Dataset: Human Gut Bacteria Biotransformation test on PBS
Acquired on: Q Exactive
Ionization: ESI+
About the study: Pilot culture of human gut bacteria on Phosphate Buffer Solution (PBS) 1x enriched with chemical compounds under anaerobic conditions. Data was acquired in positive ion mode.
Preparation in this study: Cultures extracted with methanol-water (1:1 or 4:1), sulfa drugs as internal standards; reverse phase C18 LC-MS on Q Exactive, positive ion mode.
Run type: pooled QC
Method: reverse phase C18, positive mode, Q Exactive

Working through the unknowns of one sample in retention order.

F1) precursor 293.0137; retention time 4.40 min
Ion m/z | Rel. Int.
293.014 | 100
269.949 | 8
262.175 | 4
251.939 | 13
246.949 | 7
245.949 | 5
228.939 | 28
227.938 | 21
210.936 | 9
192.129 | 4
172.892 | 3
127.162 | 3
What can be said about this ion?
The ion is C9H10N4NaO2S2+. This ion alone may not settle the call.

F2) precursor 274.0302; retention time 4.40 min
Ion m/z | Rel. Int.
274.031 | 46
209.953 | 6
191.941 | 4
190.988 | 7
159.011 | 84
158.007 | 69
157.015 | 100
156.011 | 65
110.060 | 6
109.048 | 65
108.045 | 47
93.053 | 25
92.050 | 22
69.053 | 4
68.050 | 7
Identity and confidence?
No confident match or formula.

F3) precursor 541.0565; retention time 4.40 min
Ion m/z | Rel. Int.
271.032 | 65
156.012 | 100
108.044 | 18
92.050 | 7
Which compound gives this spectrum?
Possibly a dimer of the ion at 271.032.

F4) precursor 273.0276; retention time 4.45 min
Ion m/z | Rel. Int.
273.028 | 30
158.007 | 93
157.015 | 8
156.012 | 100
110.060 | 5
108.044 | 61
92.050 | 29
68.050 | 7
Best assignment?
No confident match or formula.

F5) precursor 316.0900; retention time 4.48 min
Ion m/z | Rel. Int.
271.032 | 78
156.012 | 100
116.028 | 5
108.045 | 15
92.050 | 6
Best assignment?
Mass differences fit C2H7N to 271.032.

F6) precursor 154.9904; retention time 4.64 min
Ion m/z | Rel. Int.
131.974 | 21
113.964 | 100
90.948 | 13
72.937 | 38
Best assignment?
Reads as inorganic or metal-containing ion. Estimated probability 0.80.

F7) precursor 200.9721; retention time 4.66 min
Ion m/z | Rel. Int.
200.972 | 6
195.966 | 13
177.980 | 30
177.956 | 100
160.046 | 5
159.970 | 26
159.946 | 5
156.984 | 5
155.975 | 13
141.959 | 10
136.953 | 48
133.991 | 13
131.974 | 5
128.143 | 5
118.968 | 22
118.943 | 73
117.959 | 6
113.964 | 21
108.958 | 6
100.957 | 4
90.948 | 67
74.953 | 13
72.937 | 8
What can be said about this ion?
Reads as inorganic or metal-containing ion. Estimated probability 0.80.

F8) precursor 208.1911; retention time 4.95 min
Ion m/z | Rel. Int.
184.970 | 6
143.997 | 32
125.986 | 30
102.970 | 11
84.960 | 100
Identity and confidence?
Tentative composition C10H26NO3+. This spectrum alone may not be enough to confirm it. Some main peaks are unassigned, so the spectrum may be mixed.

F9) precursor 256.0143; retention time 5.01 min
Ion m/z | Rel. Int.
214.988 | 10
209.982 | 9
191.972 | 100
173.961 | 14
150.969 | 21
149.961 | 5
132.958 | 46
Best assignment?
Reads as inorganic or metal-containing ion. Estimated probability 0.80.

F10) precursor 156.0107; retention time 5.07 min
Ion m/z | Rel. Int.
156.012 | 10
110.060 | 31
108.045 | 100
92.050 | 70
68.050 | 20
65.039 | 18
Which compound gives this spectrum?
No annotation.

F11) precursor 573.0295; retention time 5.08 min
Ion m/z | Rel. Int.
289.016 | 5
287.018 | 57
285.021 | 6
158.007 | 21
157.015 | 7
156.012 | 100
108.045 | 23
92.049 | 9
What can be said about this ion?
Possibly a dimer of the ion at 287.018.

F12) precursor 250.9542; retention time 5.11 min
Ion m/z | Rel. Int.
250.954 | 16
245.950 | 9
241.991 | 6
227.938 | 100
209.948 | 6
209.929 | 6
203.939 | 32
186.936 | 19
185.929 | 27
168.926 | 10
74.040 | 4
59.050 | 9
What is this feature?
Reads as inorganic or metal-containing ion. Estimated probability 0.80.

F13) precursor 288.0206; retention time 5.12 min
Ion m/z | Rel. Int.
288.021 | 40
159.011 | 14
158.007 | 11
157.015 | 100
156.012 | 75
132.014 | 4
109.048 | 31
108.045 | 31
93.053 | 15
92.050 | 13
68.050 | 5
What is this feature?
[M+H]+ of C10H10ClN3O3S; best candidate, uncertain: Cc1onc(NS(=O)(=O)c2ccc(N)cc2)c1Cl. Estimated probability 0.65.
Candidates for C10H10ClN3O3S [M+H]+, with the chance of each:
  Cc1onc(NS(=O)(=O)c2ccc(N)cc2)c1Cl: 65%
  not listed: 35%
Peak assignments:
  68.050: C4H6N+
  92.050: C6H6N+ loss of C4H5ClN2O3S
  108.045: C6H6NO+ loss of C4H5ClN2O2S
  156.012: C6H6NO2S+ loss of C4H5ClN2O
  159.011: C6H7O3S+ loss of C4H4ClN3
  288.021: precursor

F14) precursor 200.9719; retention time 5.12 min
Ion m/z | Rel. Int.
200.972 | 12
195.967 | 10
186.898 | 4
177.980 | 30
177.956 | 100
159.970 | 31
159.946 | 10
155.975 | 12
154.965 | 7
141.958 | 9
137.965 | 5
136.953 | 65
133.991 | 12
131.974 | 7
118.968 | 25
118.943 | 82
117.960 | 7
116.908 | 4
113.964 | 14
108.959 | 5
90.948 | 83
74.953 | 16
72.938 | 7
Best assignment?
Reads as inorganic or metal-containing ion. Estimated probability 0.80.

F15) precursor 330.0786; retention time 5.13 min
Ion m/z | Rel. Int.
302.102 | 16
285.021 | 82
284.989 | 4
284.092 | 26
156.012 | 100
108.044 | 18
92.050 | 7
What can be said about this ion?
Mass differences fit C2H7N to 285.021.

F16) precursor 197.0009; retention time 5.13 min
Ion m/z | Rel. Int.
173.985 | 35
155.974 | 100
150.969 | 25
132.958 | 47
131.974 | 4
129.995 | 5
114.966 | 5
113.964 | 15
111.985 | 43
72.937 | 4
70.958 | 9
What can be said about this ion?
Reads as inorganic or metal-containing ion. Estimated probability 0.80.
